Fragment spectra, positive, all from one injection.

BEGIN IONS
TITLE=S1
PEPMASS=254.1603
83.061 6 C4H7N2+ (loss of C7H13N3O2)
84.959 11
98.058 11
98.973 8
110.070 16
110.976 8
125.070 23 C6H9N2O+ (loss of C5H11N3O)
134.997 6
144.914 6
153.009 9
160.964 6
167.117 29 C9H15N2O+ (loss of C2H5N3O)
168.123 7
176.021 7
178.969 7
186.919 5
191.021 6
194.129 11
194.944 6
195.112 100 C10H15N2O2+ (loss of CH5N3)
196.115 12
198.938 7
201.006 5
207.018 7
224.973 6
229.039 6
234.965 16
254.159 9 C11H20N5O2+ precursor
END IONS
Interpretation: Tentative composition C11H20N5O2+. (p = 0.66). Retention 21 s.
Chance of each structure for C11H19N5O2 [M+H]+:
- Verpacamide A, NC(N)=NCCCC1NC(=O)C2CCCN2C1=O, p=0.40
- not listed, p=0.60

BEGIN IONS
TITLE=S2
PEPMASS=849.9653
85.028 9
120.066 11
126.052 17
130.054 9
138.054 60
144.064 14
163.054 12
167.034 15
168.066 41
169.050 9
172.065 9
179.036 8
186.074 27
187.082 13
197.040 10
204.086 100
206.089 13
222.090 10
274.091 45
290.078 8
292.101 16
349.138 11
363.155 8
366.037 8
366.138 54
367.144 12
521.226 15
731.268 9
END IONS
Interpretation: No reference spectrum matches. No confident formula. By mass alone: 120.066 C4H10NO3+, 85.028 C4H5O2+. Retention 14 s.

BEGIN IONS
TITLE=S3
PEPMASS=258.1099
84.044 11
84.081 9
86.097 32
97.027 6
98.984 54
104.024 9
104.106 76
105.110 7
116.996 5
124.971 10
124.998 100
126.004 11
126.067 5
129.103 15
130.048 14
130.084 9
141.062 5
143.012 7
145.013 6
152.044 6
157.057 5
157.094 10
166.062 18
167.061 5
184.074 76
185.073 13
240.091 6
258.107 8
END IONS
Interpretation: Composition C8H21NO6P+; not identified further. A better scan would help confirm this. Retention 15 s.

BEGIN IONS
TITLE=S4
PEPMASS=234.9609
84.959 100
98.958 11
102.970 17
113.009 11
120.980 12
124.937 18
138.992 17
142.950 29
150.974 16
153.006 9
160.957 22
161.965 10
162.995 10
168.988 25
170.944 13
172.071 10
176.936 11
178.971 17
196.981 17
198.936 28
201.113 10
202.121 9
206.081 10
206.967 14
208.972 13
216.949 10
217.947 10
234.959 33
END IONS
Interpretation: Reads as inorganic or metal-containing ion. (p = 0.65). Retention 22 s.

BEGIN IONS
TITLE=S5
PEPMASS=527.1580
85.085 6
185.040 21
203.052 19 C6H12NaO6+
230.005 6
272.001 6
274.101 6
277.009 6
306.898 7
307.045 9
321.037 6
324.987 6 C5H9O16+
334.052 10
345.993 8
347.092 34
348.096 8
350.341 6
354.341 6
358.040 8
359.340 6
361.031 6
365.103 100 C12H22NaO11+ (loss of C6H10O5)
366.109 13
367.116 6
375.690 6
379.463 6
380.301 7
382.946 6
527.155 71 C18H32NaO16+ precursor
END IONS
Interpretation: Likely formula C18H32O16 ([M+Na]+, ion C18H32NaO16+). Likely class: Organooxygen compounds. (p = 0.76). Retention 19 s.

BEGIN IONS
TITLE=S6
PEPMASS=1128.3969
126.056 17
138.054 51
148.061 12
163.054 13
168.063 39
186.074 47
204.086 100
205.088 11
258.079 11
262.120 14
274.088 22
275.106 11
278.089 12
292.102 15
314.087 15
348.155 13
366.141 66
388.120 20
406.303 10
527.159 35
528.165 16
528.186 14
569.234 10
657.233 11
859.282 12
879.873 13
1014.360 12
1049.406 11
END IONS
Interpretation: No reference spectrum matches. No confident formula. By mass alone: 163.054 C13H7+, 148.061 C6H6N5+, 138.054 C7H8NO2+. Retention 15 s.

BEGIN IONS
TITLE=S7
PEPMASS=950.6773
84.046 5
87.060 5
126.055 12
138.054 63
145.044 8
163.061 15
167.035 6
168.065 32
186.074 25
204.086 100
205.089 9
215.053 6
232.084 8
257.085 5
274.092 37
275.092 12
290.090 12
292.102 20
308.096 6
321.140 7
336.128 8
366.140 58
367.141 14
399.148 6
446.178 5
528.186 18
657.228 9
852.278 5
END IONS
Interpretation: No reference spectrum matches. No confident formula. By mass alone: 168.065 C8H10NO3+, 138.054 C7H8NO2+, 126.055 C6H8NO2+. Retention 14 s.

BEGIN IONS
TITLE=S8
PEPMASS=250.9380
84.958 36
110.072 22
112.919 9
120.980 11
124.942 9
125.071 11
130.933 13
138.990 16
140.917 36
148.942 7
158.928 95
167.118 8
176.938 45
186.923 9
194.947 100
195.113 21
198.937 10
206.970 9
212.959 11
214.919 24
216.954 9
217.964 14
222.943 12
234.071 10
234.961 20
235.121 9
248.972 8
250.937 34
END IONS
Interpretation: Reads as inorganic or metal-containing ion. (p = 0.80). Retention 22 s.

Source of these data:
Organism or sample type: Mus musculus
Instrument: impact
Run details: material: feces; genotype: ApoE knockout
Title: ApoE-Knockout Mice Hypoxia Antibiotics
Repository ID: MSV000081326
